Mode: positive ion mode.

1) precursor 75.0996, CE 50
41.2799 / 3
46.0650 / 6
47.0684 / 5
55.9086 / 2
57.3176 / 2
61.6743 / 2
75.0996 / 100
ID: The ion is C4H12N+. The selected precursor is its M+1 isotope peak. RT 535 s.

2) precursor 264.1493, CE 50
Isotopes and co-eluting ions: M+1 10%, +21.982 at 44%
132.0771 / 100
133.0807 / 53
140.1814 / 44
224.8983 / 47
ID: The ion is C8H19N6O4+. The selected precursor is its M+1 isotope peak. RT 535 s.

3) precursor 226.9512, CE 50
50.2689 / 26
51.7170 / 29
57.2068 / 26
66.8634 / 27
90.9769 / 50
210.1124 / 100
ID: Reads as inorganic or metal-containing ion. This scan alone may not settle the call. Confidence 0.78. RT 535 s.

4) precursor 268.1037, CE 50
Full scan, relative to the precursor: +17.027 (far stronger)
50.1459 / 14
65.5807 / 12
82.4994 / 12
93.4996 / 12
120.4326 / 12
136.0616 / 100 (C5H6N5+)
142.6649 / 14
ID: The ion is C10H14N5O4+. This scan alone may not settle the call. Confidence 0.94. RT 537 s.
Structure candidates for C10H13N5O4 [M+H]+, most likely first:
  2-(hydroxymethyl)-5-(2-imino-1H-purin-9-yl)oxolane-3,4-diol, N=c1nc2c(c[nH]1)ncn2C1OC(CO)C(O)C1O, p=12%
  Adenosine, Nc1ncnc2c1ncn2C1OC(CO)C(O)C1O, p=4%
  2-(6-aminopurin-9-yl)oxane-3,4,5-triol, Nc1ncnc2c1ncn2C1OCC(O)C(O)C1O, p=4%
  something else, p=80%

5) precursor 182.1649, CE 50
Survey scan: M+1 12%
50.5779 / 32
63.6770 / 33
97.0766 / 33 (C5H9N2+)
122.7354 / 34
139.1225 / 100 (C8H15N2+)
ID: The ion is C10H20N3+. Confidence 0.99. RT 536 s.

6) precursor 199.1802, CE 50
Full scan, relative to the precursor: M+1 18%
61.2704 / 28
69.4786 / 25
74.0965 / 100 (C4H12N+)
88.7691 / 26
95.0019 / 28
100.0759 / 28 (C5H10NO+)
ID: C11H23N2O+; most likely C11H22N2O as [M+H]+. No structure assigned. Class: Organic carbonic acids and derivatives. Confidence 0.91. RT 534 s.
Structure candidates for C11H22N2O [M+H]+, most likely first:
  3-cyclohexyl-1,1-diethylurea, CCN(CC)C(=O)NC1CCCCC1, p=37%
  something else, p=63%

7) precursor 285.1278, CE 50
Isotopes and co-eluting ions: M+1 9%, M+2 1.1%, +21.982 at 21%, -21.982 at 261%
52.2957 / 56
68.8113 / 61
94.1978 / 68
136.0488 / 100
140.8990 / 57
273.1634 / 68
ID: The ion is C8H18N6NaO4+. Another ion of the same compound would help confirm this. Much of the strong signal is not assigned to this ion. RT 536 s.

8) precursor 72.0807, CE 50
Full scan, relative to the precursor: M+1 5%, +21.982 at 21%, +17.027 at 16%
44.0495 / 11 (C2H6N+)
49.6964 / 6
49.8815 / 5
55.0541 / 25 (C4H7+)
56.4600 / 5
59.3378 / 5
62.8035 / 5
72.0807 / 100 (C4H10N+ (precursor))
ID: C4H10N+; most likely C4H9N as [M+H]+. No structure assigned. Confidence 0.88. RT 536 s.
Structure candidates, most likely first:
  Pyrrolidine, C1CCNC1 as [M+H]+, p=22%
  1-aminobutan-2-ol, CCC(O)CN as [M+H-H2O]+, p=3%
  something else, p=75%

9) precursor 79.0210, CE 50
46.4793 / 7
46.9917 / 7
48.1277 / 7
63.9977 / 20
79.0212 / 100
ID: The ion is C2H7OS+. RT 535 s.

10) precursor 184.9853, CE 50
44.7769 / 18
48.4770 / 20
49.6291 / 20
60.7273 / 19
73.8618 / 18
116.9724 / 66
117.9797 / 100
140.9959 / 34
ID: Reads as inorganic or metal-containing ion. This scan alone may not settle the call. Confidence 0.78. RT 536 s.

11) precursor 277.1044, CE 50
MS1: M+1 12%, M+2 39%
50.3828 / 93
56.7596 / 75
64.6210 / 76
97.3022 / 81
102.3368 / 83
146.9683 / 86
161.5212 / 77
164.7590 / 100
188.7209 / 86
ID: The ion is C10H22KO6+. Another ion of the same compound would help confirm this. Much of the strong signal is not assigned to this ion. RT 535 s.

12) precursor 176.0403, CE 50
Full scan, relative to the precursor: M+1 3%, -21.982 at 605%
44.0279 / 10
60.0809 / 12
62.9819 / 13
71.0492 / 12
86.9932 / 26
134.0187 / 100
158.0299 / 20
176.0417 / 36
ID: Neutral losses: H2O to 158.0299. RT 537 s.

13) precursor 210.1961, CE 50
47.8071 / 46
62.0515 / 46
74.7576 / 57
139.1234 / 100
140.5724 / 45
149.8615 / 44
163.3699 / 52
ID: Tentative composition C12H24N3+. Much of the strong signal is not assigned to this ion. RT 537 s.

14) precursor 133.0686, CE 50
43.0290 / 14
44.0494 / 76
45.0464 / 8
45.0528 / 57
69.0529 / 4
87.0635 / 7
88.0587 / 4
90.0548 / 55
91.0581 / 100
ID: The ion is C5H10NO3+. The selected precursor is its M+1 isotope peak. The spectrum may be mixed. RT 537 s.

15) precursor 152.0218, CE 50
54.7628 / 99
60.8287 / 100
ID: The ion is C4H7KN3O+. Another ion of the same compound would help confirm this. Much of the strong signal is not assigned to this ion. RT 535 s.

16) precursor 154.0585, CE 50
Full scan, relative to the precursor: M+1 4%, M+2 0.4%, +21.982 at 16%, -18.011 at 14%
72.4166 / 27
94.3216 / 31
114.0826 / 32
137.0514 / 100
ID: The ion is C4H9N3NaO2+. Another ion of the same compound would help confirm this. Much of the strong signal is not assigned to this ion. RT 535 s.

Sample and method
Instrument: Thermo Orbitrap Exploris 240
Run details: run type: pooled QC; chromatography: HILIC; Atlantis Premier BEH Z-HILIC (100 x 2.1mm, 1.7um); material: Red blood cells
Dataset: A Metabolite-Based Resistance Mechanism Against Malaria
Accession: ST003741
